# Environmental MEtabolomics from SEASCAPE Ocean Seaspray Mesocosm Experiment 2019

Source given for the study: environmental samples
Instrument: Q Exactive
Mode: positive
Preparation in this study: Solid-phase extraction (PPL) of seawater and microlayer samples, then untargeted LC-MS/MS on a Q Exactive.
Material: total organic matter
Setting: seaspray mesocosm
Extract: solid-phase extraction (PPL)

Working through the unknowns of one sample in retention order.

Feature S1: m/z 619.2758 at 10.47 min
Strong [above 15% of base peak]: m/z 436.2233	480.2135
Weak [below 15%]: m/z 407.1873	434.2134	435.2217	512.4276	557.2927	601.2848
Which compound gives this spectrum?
Fragment formulas: 480.2135 C26H30N3O6+, 436.2233 C25H30N3O4+, 407.1873 C26H23N4O+. Ion C33H39N4O8+, likely [M+H]+ of C33H38N4O8; structure open. Estimated probability 0.88.

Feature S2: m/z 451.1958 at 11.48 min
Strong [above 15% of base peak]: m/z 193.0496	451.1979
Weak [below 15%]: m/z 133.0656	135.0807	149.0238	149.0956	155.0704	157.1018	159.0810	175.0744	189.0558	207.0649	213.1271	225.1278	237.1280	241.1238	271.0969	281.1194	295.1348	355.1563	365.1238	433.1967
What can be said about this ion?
Small ions: 157.1018 C12H13+, 155.0704 C8H11O3+, 135.0807 C9H11O+.

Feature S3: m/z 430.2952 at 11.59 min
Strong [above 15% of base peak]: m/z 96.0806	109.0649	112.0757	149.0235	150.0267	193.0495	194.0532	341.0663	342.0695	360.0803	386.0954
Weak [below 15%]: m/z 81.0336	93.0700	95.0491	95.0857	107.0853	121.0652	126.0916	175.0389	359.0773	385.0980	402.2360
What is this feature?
Ion formula C26H40NO4+; adduct and structure open. This scan alone may not settle the call.

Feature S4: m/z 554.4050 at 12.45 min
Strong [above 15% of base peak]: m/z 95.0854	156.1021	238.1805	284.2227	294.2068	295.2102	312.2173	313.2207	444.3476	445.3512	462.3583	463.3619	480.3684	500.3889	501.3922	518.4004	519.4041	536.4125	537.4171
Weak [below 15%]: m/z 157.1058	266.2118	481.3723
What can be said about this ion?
Ion C31H56NO7+, likely [M+H]+ of C31H55NO7; structure open. This scan alone may not settle the call. Estimated probability 0.83.

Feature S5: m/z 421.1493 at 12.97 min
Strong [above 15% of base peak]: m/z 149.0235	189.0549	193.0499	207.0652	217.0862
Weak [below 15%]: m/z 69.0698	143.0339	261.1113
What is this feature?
Peaks explained: 217.0862 C13H13O3+, 207.0652 C11H11O4+, 193.0499 C10H9O4+, 189.0549 C11H9O3+, 149.0235 C8H5O3+, 69.0698 C5H9+. Tentative composition C21H25O9+. Estimated probability 0.67.

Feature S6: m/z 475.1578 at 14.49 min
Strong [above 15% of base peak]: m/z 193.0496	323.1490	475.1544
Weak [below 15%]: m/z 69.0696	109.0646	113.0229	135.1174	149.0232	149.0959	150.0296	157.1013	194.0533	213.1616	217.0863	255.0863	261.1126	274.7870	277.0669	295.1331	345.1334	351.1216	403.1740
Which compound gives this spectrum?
Small ions: 157.1013 C12H13+, 135.1174 C10H15+, 113.0229 C5H5O3+, 109.0646 C7H9O+, 69.0696 C5H9+. Formula candidates: C22H28NaO10+, score 0.36.

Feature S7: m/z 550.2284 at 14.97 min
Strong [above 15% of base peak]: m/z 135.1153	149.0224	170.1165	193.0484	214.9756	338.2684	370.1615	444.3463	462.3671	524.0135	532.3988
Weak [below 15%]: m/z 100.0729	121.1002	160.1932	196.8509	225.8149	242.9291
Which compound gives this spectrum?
Tentative composition C27H36NO11+. This ion alone may not settle the call.

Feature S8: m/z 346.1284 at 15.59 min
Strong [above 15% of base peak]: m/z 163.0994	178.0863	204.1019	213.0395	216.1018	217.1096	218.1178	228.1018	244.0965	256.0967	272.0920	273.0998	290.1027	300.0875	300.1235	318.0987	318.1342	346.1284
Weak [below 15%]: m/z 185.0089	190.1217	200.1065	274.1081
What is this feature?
Neutral losses: CO to 318.1342, CH2O2 to 300.1235, C2H6O to 300.0875. Peaks explained: 216.1018 C13H14NO2+, 204.1019 C12H14NO2+. Ion formula C18H20NO6+; adduct and structure open. Estimated probability 0.99.

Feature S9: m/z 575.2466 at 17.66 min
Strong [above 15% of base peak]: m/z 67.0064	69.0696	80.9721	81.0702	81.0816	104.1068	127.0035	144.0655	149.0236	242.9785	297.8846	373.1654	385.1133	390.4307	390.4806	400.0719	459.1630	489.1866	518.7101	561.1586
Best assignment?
Fragments: 459.1630 C22H28NaO9+, 149.0236 C8H5O3+. Tentative composition C28H40NaO11+.

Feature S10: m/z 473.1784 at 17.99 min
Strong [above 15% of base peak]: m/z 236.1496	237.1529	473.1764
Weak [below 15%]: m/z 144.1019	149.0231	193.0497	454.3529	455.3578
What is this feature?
Tentative composition C23H30NaO9+. This scan alone may not settle the call. Some main peaks are unassigned, so the spectrum may be mixed.

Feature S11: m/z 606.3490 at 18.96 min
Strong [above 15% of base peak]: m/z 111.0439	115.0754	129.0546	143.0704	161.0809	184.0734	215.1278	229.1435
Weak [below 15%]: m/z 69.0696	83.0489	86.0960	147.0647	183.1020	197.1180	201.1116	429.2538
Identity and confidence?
Formula candidates: C29H52NO12+, score 0.74. Assuming C29H52NO12+: assigned ions: 229.1435 C12H21O4+, 215.1278 C11H19O4+, 161.0809 C7H13O4+, 143.0704 C7H11O3+, 129.0546 C6H9O3+, 115.0754 C6H11O2+.

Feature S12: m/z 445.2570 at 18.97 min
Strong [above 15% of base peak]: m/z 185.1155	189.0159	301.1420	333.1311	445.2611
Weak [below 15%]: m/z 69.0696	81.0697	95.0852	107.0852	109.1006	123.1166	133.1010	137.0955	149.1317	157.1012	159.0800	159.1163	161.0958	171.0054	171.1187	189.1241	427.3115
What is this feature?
Small ions: 157.1012 C12H13+, 133.1010 C10H13+, 123.1166 C9H15+, 95.0852 C7H11+, 81.0697 C6H9+.

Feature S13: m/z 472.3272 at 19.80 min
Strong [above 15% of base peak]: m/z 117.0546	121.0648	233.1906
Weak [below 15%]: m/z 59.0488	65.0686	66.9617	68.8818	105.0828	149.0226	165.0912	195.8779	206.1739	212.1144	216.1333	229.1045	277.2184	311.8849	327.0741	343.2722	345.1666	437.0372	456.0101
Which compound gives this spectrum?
Ion formula C25H46NO7+; adduct and structure open. This scan alone may not settle the call. Estimated probability 0.92.

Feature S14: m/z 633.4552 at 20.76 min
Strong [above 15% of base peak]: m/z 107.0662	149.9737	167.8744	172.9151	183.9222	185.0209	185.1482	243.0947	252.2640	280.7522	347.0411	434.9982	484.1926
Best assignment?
Ion formula C32H66NaO10+; adduct and structure open. This ion alone may not settle the call.

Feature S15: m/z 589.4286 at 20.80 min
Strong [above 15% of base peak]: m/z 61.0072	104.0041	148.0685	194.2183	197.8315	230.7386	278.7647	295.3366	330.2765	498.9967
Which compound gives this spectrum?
Ion formula C30H62NaO9+; adduct and structure open. This ion alone may not settle the call.

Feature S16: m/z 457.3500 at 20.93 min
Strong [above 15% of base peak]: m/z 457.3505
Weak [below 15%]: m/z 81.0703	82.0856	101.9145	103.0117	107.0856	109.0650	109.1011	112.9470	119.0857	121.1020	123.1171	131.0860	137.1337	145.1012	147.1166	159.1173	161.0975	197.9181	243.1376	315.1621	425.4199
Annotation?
[M+Na]+ of C24H50O6; a weak lead is CCCCCCCCCCCCCCOCCOCCOCCOCCOCCO or something close to it. Class: Organooxygen compounds. This ion alone may not settle the call. Estimated probability 0.56.

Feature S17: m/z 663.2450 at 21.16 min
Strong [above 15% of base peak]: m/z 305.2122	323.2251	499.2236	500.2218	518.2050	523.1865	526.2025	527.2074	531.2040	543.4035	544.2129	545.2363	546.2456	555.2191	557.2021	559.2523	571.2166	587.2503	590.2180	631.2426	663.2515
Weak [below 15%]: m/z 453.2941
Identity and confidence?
Neutral losses: C5H8O4 to 531.2040.

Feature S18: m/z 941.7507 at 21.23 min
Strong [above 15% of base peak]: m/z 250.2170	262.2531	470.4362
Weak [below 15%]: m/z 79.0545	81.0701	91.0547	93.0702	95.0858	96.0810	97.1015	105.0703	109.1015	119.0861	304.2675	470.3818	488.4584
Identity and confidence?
Small ions: 97.1015 C7H13+, 95.0858 C7H11+, 93.0702 C7H9+, 91.0547 C7H7+, 81.0701 C6H9+.

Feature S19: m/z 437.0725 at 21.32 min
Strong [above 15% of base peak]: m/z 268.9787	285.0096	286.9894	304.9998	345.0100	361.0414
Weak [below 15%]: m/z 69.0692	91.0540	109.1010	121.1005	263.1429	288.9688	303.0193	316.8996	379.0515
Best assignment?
Small ions: 109.1010 C8H13+, 91.0540 C7H7+.

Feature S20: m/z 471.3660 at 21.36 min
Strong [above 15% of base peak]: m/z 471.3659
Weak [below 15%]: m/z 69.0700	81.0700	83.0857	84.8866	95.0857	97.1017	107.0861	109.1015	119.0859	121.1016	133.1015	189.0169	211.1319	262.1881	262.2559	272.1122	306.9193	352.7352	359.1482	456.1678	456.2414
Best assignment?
Small ions: 133.1015 C10H13+, 119.0859 C9H11+, 109.1015 C8H13+, 83.0857 C6H11+, 69.0700 C5H9+.

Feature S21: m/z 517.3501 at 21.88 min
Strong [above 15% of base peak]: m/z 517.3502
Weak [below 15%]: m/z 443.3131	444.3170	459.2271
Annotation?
Tentative composition C29H50NaO6+. Estimated probability 0.83.

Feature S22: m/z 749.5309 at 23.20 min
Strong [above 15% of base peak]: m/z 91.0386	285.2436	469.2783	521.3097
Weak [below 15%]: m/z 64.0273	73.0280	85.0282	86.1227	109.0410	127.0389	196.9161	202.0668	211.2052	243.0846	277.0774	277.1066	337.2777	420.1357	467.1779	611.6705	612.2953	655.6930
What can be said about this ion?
Small ions: 127.0389 C6H7O3+, 91.0386 C3H7O3+, 85.0282 C4H5O2+.
